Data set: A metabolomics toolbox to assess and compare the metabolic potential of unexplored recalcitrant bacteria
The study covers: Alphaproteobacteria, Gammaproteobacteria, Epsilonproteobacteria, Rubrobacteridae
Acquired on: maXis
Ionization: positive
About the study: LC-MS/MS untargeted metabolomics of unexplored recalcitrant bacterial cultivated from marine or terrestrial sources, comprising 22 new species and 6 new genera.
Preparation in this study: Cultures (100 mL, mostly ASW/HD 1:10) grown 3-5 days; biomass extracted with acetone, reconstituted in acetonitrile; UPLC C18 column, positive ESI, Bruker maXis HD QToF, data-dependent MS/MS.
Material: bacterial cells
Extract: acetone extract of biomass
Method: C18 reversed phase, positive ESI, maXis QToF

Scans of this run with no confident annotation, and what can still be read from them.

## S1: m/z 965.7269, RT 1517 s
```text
309.280 : 7 C20H37O2+;
310.282 : 7;
683.472 : 10;
684.473 : 5;
755.490 : 8 C39H72NaO12+;
965.726 : 1000 C54H102NaO12+ (precursor)
```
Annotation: [M+Na]+ of C54H102O12; probably CCCCCCCCC=CCCCCCCCC(=O)OCCOCCOCCOCCOCCOCCOCCOCCOCCOC(=O)CCCCCCCC=CCCCCCCCC or a near isomer. Confidence 0.72.
Structure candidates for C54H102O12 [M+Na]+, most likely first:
72% CCCCCCCCC=CCCCCCCCC(=O)OCCOCCOCCOCCOCCOCCOCCOCCOCCOC(=O)CCCCCCCC=CCCCCCCCC
28% other

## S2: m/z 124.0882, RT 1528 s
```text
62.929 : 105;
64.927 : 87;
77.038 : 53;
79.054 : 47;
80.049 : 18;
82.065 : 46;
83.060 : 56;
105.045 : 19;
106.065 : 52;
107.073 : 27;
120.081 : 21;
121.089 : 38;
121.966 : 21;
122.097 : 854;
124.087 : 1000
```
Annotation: Ion formula probably C6H10N3+.

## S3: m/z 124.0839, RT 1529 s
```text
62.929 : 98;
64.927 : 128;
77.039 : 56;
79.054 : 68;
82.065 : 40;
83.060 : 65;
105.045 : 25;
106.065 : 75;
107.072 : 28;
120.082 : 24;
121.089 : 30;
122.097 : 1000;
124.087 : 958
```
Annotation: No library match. No confident formula.

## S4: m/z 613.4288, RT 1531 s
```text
283.263 : 12 C18H35O2+;
309.279 : 15 C20H37O2+;
613.429 : 1000 C32H62NaO9+ (precursor)
```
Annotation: C32H62NaO9+; most likely C32H62O9 as [M+Na]+. No structure assigned. Confidence 0.80.
Structure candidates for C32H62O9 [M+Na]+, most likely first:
19% CCCCCCCCC=CCCCCCCCC(=O)OCCOCCOCCOCCOCCOCCOCCO (in silico)
81% other

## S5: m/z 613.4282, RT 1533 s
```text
283.263 : 9 C18H35O2+;
309.279 : 11 C20H37O2+;
415.253 : 7;
613.428 : 1000 C32H62NaO9+ (precursor)
```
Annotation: C32H62NaO9+; most likely C32H62O9 as [M+Na]+. No structure assigned. This scan alone may not settle the call. Confidence 0.73.
Structure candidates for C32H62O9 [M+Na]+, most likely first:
15% CCCCCCCCC=CCCCCCCCC(=O)OCCOCCOCCOCCOCCOCCOCCO (in silico)
85% other

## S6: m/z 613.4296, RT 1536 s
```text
283.266 : 9;
309.280 : 9 C20H37O2+;
613.430 : 1000 C32H62NaO9+ (precursor)
```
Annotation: C32H62NaO9+; most likely C32H62O9 as [M+Na]+. No structure assigned. Confidence 0.80.
Structure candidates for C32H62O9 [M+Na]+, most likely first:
19% CCCCCCCCC=CCCCCCCCC(=O)OCCOCCOCCOCCOCCOCCOCCO (in silico)
81% other

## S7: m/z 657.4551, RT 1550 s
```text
283.264 : 36 C18H35O2+;
284.267 : 11;
309.279 : 29 C20H37O2+;
310.283 : 8;
657.455 : 1000 C34H66NaO10+ (precursor)
```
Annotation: [M+Na]+ of C34H66O10; probably CCCCCCCCC=CCCCCCCCC(=O)OCCOCCOCCOCCOCCOCCOCCOCCO or a near isomer. Confidence 0.71.
Structure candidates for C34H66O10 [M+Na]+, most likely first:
71% CCCCCCCCC=CCCCCCCCC(=O)OCCOCCOCCOCCOCCOCCOCCOCCO
29% other

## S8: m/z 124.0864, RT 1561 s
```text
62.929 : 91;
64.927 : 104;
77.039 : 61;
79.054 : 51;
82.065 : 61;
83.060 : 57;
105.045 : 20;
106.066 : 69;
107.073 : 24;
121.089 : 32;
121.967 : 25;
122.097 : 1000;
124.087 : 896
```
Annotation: Ion formula probably C6H10N3+. The call may need more than this one scan.

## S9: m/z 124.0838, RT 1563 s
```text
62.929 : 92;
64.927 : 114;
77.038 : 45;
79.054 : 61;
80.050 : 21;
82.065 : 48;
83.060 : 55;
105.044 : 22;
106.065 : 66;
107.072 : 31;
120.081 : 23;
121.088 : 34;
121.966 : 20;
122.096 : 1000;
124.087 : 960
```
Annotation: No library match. No confident formula.

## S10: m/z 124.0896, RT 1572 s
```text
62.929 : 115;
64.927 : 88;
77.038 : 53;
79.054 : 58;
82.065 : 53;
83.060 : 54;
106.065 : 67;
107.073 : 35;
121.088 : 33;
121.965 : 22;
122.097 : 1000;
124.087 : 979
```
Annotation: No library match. No confident formula. By mass alone: 79.054 C6H7+.

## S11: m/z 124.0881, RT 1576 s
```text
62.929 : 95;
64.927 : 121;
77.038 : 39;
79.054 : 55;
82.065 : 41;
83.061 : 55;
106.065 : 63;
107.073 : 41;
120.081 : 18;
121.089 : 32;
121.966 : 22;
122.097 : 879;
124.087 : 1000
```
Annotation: Ion formula probably C6H10N3+.

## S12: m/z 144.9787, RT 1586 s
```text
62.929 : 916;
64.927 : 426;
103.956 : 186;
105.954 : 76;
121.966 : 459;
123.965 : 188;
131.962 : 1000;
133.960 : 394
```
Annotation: Reads as inorganic or metal-containing ion. Confidence 0.80.

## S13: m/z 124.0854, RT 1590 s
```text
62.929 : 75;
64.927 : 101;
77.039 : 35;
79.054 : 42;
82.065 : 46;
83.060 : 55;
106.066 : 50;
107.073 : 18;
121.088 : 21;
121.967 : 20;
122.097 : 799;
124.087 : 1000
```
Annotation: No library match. No confident formula. By mass alone: 83.060 C4H7N2+, 82.065 C5H8N+, 79.054 C6H7+.

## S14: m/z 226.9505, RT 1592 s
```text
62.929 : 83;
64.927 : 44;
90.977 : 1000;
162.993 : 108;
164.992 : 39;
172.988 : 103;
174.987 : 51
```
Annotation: Reads as inorganic or metal-containing ion. Confidence 0.80.

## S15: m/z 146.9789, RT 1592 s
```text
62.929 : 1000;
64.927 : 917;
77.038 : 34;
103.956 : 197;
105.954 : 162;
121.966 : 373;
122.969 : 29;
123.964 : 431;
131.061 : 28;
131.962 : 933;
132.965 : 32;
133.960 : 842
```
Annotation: Reads as inorganic or metal-containing ion. Confidence 0.80.

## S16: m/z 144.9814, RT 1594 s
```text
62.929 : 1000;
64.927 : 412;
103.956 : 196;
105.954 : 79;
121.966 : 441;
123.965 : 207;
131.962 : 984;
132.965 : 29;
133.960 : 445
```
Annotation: Reads as inorganic or metal-containing ion. Confidence 0.80.

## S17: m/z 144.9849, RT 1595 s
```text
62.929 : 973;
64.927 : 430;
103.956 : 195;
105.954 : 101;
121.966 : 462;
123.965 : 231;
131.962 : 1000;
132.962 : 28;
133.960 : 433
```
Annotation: Reads as inorganic or metal-containing ion. Confidence 0.80.

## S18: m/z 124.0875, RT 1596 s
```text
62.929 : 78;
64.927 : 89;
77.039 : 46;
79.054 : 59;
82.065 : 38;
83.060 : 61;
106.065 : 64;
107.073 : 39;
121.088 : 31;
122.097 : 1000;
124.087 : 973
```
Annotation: Ion formula probably C6H10N3+. The call may need more than this one scan.

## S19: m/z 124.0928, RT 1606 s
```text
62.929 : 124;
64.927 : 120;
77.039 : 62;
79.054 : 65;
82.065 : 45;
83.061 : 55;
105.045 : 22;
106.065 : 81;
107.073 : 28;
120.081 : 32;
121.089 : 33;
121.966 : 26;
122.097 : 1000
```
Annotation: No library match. No confident formula.
